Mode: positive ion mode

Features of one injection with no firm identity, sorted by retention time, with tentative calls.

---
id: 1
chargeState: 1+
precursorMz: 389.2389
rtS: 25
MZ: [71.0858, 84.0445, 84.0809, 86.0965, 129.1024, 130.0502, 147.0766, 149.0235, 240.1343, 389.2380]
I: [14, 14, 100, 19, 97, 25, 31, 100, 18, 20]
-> Likely formula C17H32N4O6 ([M+H]+, ion C17H33N4O6+).
Structure candidates for C17H32N4O6 [M+H]+, most likely first: Lys-Glu-Ile, CCC(C)C(NC(=O)C(CCC(=O)O)NC(=O)C(N)CCCCN)C(=O)O (0.08); Lys-Glu-Leu, CC(C)CC(NC(=O)C(CCC(=O)O)NC(=O)C(N)CCCCN)C(=O)O (0.08); not listed (0.84)

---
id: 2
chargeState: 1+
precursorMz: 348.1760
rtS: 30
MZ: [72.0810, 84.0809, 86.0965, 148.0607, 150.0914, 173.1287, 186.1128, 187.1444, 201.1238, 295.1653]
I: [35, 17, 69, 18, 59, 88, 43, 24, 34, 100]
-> Likely formula C14H25N3O7 ([M+H]+, ion C14H26N3O7+). Class: Polypeptides.

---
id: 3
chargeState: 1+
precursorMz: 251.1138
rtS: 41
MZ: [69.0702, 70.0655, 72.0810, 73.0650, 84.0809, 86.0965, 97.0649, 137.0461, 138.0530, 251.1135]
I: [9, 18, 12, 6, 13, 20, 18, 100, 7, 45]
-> Tentative composition C11H15N4O3+.

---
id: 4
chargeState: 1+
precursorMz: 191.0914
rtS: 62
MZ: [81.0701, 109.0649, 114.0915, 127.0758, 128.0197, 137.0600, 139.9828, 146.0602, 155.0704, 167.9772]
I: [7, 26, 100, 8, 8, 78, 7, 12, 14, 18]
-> Losses from the precursor: 2 H2O to 155.0704, 3 H2O to 137.0600. Tentative composition C8H15O5+. Some main peaks are unassigned, so the spectrum may be mixed.

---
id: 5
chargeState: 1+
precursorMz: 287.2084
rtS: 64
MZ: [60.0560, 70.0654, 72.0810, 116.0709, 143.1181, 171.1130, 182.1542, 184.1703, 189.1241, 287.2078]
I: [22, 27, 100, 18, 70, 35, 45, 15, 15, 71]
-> Likely formula C13H26N4O3 ([M+H]+, ion C13H27N4O3+). A better scan would help confirm this.

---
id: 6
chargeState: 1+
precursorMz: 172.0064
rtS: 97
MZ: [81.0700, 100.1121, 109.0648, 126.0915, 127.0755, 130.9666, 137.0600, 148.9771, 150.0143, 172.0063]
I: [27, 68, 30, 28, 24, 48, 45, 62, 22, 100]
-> Unassigned.

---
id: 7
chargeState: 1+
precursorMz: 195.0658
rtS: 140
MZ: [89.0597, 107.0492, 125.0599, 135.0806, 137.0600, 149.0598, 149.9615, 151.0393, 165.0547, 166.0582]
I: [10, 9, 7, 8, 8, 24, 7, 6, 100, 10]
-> Losses from the precursor: CH2O to 165.0547, CH2O2 to 149.0598. By mass alone: 137.0600 C8H9O2+, 135.0806 C9H11O+, 125.0599 C7H9O2+, 107.0492 C7H7O+, 89.0597 C4H9O2+. Formula candidates: C10H11O4+ (76% of fragment height). The first would be C10H10O4 as [M+H]+. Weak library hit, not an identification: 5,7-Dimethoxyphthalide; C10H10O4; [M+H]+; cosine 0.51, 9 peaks.

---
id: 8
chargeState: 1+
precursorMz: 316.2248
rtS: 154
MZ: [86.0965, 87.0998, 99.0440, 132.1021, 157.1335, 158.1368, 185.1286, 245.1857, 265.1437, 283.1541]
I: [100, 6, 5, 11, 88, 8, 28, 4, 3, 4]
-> By mass alone: 157.1335 C8H17N2O+, 132.1021 C6H14NO2+, 99.0440 C5H7O2+, 86.0965 C5H12N+. Often a marker: 86.0965 (leucine or isoleucine immonium); isomers are possible.
